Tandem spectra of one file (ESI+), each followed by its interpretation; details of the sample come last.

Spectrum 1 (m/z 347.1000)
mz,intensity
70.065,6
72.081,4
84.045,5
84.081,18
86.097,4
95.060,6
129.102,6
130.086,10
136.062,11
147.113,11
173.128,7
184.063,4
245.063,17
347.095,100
Fragments with one fitting formula: 95.060 C5H7N2+, 86.097 C5H12N+, 84.081 C5H10N+, 84.045 C4H6NO+, 72.081 C4H10N+, 70.065 C4H8N+. Retention 0.3 min.

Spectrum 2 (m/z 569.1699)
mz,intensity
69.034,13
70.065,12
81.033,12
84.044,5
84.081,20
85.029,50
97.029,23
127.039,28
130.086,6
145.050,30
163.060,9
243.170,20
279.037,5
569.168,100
Fragments with one fitting formula: 85.029 C4H5O2+, 84.081 C5H10N+, 84.044 C4H6NO+, 70.065 C4H8N+. Retention 0.3 min.

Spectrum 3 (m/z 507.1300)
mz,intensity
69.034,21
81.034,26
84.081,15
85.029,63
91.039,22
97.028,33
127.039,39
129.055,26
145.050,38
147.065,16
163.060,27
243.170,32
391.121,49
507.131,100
Fragments with one fitting formula: 91.039 C3H7O3+, 85.029 C4H5O2+, 84.081 C5H10N+, 69.034 C4H5O+. Retention 0.3 min.

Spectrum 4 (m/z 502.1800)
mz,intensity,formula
69.034,15,C4H5O+
71.013,22,C3H3O2+
83.049,26,C5H7O+
85.029,100,C4H5O2+
97.028,19,C5H5O2+
111.044,22,C6H7O2+
117.018,21,C4H5O4+
127.039,28,C6H7O3+
145.050,17,C6H9O4+
157.050,92,C7H9O4+
171.065,90,C8H11O4+
175.060,45,C7H11O5+
189.076,29,C8H13O5+
287.075,12,
Tentative composition C18H32NO15+. Retention 0.3 min.

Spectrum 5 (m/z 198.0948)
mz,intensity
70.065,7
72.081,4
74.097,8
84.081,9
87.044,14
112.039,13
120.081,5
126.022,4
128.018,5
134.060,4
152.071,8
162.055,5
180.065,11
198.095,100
Fragments with one fitting formula: 120.081 C8H10N+, 84.081 C5H10N+, 74.097 C4H12N+, 72.081 C4H10N+, 70.065 C4H8N+. Retention 0.4 min.

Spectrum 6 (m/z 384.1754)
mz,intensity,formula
70.066,50,C4H8N+
72.081,31,C4H10N+
74.060,26,C3H8NO+
84.044,19,C4H6NO+
84.081,55,C5H10N+
86.097,30,C5H12N+
110.071,25,C5H8N3+
116.071,24,C5H10NO2+
130.086,100,C6H12NO2+
136.076,27,C8H10NO+
157.097,29,C7H13N2O2+
175.108,60,C7H15N2O3+
182.082,19,C9H12NO3+
203.102,48,C8H15N2O4+
[M+H]+ of C17H25N3O7; probably Thr-Thr-Tyr, CC(O)C(N)C(=O)NC(C(=O)NC(Cc1ccc(O)cc1)C(=O)O)C(C)O or a near isomer. Retention 0.6 min.
Structure candidates for C17H25N3O7 [M+H]+, most likely first: 0.70 Thr-Thr-Tyr, CC(O)C(N)C(=O)NC(C(=O)NC(Cc1ccc(O)cc1)C(=O)O)C(C)O | 0.30 something else

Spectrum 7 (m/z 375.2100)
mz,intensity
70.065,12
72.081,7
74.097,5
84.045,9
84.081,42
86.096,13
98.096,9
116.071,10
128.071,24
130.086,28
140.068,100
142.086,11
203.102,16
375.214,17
Fragments with one fitting formula: 116.071 C5H10NO2+, 98.096 C6H12N+, 86.096 C5H12N+, 84.081 C5H10N+, 84.045 C4H6NO+, 72.081 C4H10N+, 70.065 C4H8N+. Retention 0.7 min.

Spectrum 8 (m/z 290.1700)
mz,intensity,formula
60.045,11,C2H6NO+
70.065,23,C4H8N+
84.081,48,C5H10N+
86.060,53,C4H8NO+
86.096,55,C5H12N+
90.977,38,
102.055,10,C4H8NO2+
120.081,8,C8H10N+
130.086,22,C6H12NO2+
131.081,100,C5H11N2O2+
132.065,59,C5H10NO3+
132.102,42,C6H14NO2+
159.076,65,C6H11N2O3+
248.900,14,
Tentative composition C12H24N3O5+. This scan alone may not settle the call. Retention 0.8 min.

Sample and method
Source: Mus musculus
Acquired on: Q Exactive
Preparation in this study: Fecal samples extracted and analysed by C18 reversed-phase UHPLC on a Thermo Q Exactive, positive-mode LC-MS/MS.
Sample: material: feces; time: before sleep disruption; treatment: sleep disruption; method: C18 RP UHPLC, Q Exactive, positive mode; latitude and longitude as deposited: 42.06 N, 87.67 W; medium: regular chow diet; strain: C57BL/6N
Data set: ONR MouseStudy
Tags: Sleep Disruption
MassIVE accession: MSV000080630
